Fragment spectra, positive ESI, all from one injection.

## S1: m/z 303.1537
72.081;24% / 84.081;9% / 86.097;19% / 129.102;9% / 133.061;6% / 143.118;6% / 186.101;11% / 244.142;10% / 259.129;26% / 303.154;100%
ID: Likely formula C13H22N2O6 ([M+H]+, ion C13H23N2O6+). This scan alone may not settle the call. Observed at 0.4 min.
Possible structures for C13H22N2O6 [M+H]+ (probability): 0.28 CN=C1CC(O)(CO)CC(NC(C(=O)O)C(C)O)=C1OC; 0.10 COC1=C(NCC(C)O)CC(O)(CO)CC1=NCC(=O)O; 0.07 Palythinol, COC1=C(NC(C)CO)CC(O)(CO)CC1=NCC(=O)O; 0.55 not listed
Peak assignments: m/z 72.081 C4H10N+; m/z 84.081 C5H10N+; m/z 86.097 C5H12N+; m/z 129.102 C6H13N2O+; m/z 133.061 C4H9N2O3+; m/z 143.118 C7H15N2O+; m/z 259.129 C11H19N2O5+; m/z 303.154 precursor

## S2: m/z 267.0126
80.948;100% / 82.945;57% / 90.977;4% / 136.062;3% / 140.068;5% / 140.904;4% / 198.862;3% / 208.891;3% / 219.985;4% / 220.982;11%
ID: Reads as inorganic or metal-containing ion. Observed at 0.2 min.

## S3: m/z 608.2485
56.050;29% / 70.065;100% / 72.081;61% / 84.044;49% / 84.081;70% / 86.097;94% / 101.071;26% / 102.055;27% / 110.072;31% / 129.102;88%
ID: Low-mass fragments fit 102.055 C4H8NO2+, 101.071 C4H9N2O+, 86.097 C5H12N+, 84.081 C5H10N+, 84.044 C4H6NO+, 72.081 C4H10N+, 70.065 C4H8N+, 56.050 C3H6N+. Observed at 1.7 min.

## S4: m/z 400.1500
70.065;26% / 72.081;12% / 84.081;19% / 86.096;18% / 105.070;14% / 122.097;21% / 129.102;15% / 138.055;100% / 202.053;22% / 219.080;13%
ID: Formula candidates: C20H22N3O6+, score 0.51. The first would be C20H21N3O6 as [M+H]+. Assuming C20H22N3O6+: fragments: 219.080 C16H11O+, 138.055 C7H8NO2+, 129.102 C6H13N2O+, 122.097 C8H12N+, 105.070 C8H9+, 86.096 C5H12N+, 84.081 C5H10N+, 72.081 C4H10N+, 70.065 C4H8N+. Observed at 0.6 min.

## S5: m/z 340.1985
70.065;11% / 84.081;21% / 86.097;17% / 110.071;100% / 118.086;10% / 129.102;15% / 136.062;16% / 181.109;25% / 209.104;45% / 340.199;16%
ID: Likely formula C15H25N5O4 ([M+H]+, ion C15H26N5O4+). Class: Polypeptides. Observed at 0.4 min.
Possible structures for C15H25N5O4 [M+H]+ (probability): 0.09 CCC(C)C(NC(=O)C(Cc1cnc[nH]1)NC(=O)C(C)N)C(=O)O; 0.04 CC(C)CC(NC(=O)C(Cc1cnc[nH]1)NC(=O)C(C)N)C(=O)O; 0.87 not listed
Peak assignments: m/z 70.065 C4H8N+; m/z 84.081 C5H10N+; m/z 86.097 C5H12N+; m/z 110.071 C5H8N3+; m/z 118.086 C5H12NO2+; m/z 129.102 C6H13N2O+; m/z 136.062 C5H6N5+; m/z 181.109 C8H13N4O+; m/z 209.104 C9H13N4O2+; m/z 340.199 precursor

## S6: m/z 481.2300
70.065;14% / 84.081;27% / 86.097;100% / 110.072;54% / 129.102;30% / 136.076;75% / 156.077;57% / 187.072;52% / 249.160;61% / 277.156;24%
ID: Likely formula C22H32N4O8 ([M+H]+, ion C22H33N4O8+). Class: Polypeptides. Observed at 1.1 min.
Possible structures for C22H32N4O8 [M+H]+ (probability): 0.12 CC(C)CC(N)C(=O)NCC(=O)NC(CCC(=O)O)C(=O)NC(Cc1ccc(O)cc1)C(=O)O (in silico); 0.04 CCC(C)C(N)C(=O)NCC(=O)NC(CCC(=O)O)C(=O)NC(Cc1ccc(O)cc1)C(=O)O (in silico); 0.84 not listed
Peak assignments: m/z 70.065 C4H8N+; m/z 84.081 C5H10N+; m/z 86.097 C5H12N+; m/z 110.072 C5H8N3+; m/z 129.102 C6H13N2O+; m/z 136.076 C8H10NO+; m/z 156.077 C6H10N3O2+; m/z 187.072 C7H11N2O4+; m/z 249.160 C14H21N2O2+; m/z 277.156 C15H21N2O3+

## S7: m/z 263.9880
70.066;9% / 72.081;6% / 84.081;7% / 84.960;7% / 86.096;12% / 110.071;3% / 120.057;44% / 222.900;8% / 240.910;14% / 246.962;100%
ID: Losses from the precursor: NH3 to 246.962. Observed at 1.0 min.

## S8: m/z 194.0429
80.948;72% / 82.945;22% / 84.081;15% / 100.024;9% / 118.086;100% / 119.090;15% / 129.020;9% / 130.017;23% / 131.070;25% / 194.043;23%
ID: Tentative composition C7H9NNaO4+. This ion alone may not settle the call. Much of the strong signal is not assigned to this ion. Observed at 0.3 min.

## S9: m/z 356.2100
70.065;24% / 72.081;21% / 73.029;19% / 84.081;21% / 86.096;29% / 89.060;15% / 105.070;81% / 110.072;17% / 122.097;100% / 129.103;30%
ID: Low-mass fragments fit 122.097 C8H12N+, 105.070 C8H9+, 89.060 C4H9O2+, 86.096 C5H12N+, 84.081 C5H10N+, 73.029 C3H5O2+, 72.081 C4H10N+, 70.065 C4H8N+. Observed at 0.7 min.

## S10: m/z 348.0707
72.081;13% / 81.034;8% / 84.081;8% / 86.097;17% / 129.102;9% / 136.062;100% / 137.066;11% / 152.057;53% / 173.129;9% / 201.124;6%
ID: Likely 3'-AMP, Nc1ncnc2c1ncn2C1OC(CO)C(OP(=O)(O)O)C1O or a close isomer (C10H14N5O7P, [M+H]+). Class: Purine nucleotides. Observed at 0.4 min.
Possible structures for C10H14N5O7P [M+H]+ (probability): 0.42 3'-AMP, Nc1ncnc2c1ncn2C1OC(CO)C(OP(=O)(O)O)C1O; 0.14 2'-Adenylic acid, Nc1ncnc2c1ncn2C1OC(CO)C(O)C1OP(=O)(O)O; 0.05 adenosine 5'-monophosphate, Nc1ncnc2c1ncn2C1OC(COP(=O)(O)O)C(O)C1O; 0.39 not listed
Peak assignments: m/z 72.081 C4H10N+; m/z 81.034 C5H5O+; m/z 84.081 C5H10N+; m/z 86.097 C5H12N+; m/z 129.102 C6H13N2O+; m/z 136.062 C5H6N5+; m/z 152.057 C5H6N5O+

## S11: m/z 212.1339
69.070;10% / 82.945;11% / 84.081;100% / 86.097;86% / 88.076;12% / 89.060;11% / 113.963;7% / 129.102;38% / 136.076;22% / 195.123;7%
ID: Not annotated. Observed at 1.0 min.

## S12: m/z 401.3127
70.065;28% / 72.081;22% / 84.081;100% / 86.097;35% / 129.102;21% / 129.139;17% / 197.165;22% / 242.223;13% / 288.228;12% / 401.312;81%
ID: Tentative composition C20H41N4O4+. Observed at 1.5 min.
Peak assignments: m/z 70.065 C4H8N+; m/z 72.081 C4H10N+; m/z 84.081 C5H10N+; m/z 86.097 C5H12N+; m/z 129.102 C6H13N2O+; m/z 129.139 C7H17N2+; m/z 197.165 C11H21N2O+; m/z 242.223 C13H28N3O+; m/z 288.228 C14H30N3O3+; m/z 401.312 precursor

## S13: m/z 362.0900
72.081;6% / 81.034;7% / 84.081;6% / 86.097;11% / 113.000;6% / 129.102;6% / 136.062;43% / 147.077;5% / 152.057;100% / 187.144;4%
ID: Low-mass fragments fit 86.097 C5H12N+, 84.081 C5H10N+, 72.081 C4H10N+. Observed at 0.4 min.

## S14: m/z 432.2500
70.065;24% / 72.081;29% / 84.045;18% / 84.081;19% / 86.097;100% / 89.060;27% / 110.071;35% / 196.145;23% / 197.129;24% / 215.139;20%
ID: Low-mass fragments fit 89.060 C4H9O2+, 86.097 C5H12N+, 84.081 C5H10N+, 84.045 C4H6NO+, 72.081 C4H10N+, 70.065 C4H8N+. Formula candidates: C23H34N3O5+, score 0.39. Observed at 0.7 min.

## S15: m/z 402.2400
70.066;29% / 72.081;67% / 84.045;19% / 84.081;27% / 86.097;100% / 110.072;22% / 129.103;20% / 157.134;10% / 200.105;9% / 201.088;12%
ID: Low-mass fragments fit 86.097 C5H12N+, 84.081 C5H10N+, 84.045 C4H6NO+, 72.081 C4H10N+, 70.066 C4H8N+. Observed at 0.9 min.

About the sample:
Source given for the study: environmental samples
Acquired on: Q Exactive
Study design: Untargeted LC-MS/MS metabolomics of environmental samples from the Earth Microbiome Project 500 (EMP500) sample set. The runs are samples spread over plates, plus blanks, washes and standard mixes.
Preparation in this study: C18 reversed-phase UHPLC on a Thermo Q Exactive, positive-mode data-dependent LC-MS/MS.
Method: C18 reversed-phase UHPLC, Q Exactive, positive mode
Data set: EMP 500 Metabolomics
MassIVE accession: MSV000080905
